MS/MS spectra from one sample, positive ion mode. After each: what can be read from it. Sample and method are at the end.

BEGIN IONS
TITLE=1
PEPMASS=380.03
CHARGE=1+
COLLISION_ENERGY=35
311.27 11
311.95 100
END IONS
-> Reads as inorganic or metal-containing ion. Observed at 36.4 min.

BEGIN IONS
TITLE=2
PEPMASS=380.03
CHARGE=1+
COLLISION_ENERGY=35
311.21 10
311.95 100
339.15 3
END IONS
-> Reads as inorganic or metal-containing ion. Observed at 36.5 min.

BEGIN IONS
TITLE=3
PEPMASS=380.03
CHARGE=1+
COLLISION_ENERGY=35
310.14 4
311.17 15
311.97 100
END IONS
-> Reads as inorganic or metal-containing ion. This scan alone may not settle the call. Observed at 36.8 min.

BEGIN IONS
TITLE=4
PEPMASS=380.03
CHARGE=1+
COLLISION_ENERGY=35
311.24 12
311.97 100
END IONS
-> Reads as inorganic or metal-containing ion. Observed at 36.9 min.

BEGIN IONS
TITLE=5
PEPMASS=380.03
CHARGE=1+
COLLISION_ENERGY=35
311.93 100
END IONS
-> Reads as inorganic or metal-containing ion. This scan alone may not settle the call. Observed at 37.0 min.

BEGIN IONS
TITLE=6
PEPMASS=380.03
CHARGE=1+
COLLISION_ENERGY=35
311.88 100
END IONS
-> Reads as inorganic or metal-containing ion. Observed at 37.0 min.

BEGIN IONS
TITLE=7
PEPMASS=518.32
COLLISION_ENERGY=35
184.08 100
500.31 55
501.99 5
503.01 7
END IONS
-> Composition C26H49NO7P+; not identified further. This scan alone may not settle the call. Observed at 37.1 min.

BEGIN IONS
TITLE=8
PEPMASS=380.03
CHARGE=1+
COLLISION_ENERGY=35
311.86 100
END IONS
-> Reads as inorganic or metal-containing ion. This scan alone may not settle the call. Observed at 37.1 min.

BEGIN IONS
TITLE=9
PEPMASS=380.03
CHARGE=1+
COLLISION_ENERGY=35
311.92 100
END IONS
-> Reads as inorganic or metal-containing ion. This scan alone may not settle the call. Observed at 37.1 min.

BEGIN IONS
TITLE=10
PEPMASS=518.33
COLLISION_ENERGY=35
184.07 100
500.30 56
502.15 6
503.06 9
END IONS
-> Ion formula probably C26H49NO7P+. Observed at 37.1 min.

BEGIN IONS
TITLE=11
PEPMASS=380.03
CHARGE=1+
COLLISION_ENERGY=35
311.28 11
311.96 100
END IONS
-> Reads as inorganic or metal-containing ion. This scan alone may not settle the call. Observed at 37.1 min.

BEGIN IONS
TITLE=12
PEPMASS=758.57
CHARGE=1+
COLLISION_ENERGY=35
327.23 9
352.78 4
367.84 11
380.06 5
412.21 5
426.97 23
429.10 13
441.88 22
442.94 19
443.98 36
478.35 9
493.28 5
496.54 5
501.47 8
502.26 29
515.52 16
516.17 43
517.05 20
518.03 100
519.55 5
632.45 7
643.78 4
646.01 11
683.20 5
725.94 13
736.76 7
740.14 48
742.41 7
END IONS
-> Ion formula probably C42H81NO8P+. Observed at 37.1 min.

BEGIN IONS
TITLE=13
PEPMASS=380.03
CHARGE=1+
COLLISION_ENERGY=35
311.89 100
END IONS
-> Reads as inorganic or metal-containing ion. This scan alone may not settle the call. Observed at 37.2 min.

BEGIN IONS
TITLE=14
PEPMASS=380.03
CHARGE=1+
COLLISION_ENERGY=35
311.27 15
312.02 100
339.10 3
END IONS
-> Reads as inorganic or metal-containing ion. This scan alone may not settle the call. Observed at 37.3 min.

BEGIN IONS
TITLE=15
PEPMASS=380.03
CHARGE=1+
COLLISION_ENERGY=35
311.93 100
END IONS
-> Reads as inorganic or metal-containing ion. This scan alone may not settle the call. Observed at 37.3 min.

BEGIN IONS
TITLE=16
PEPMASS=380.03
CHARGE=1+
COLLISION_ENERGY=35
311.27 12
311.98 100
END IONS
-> Reads as inorganic or metal-containing ion. Observed at 37.3 min.

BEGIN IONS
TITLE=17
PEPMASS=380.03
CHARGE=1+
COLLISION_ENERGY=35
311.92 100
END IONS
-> Reads as inorganic or metal-containing ion. This scan alone may not settle the call. Observed at 37.4 min.

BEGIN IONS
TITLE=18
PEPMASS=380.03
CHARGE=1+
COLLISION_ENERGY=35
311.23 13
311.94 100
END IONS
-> Reads as inorganic or metal-containing ion. Observed at 37.4 min.

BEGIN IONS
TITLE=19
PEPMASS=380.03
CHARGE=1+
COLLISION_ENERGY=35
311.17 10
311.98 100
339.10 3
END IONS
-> Reads as inorganic or metal-containing ion. This scan alone may not settle the call. Observed at 37.5 min.

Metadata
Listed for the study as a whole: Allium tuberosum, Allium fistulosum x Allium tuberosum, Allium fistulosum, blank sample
Instrument: LTQ-FT (Thermo Fisher Scientific)
Sample metadata: cultivar: Kinumidori; organism: Allium tuberosum; tissue: leaf
Data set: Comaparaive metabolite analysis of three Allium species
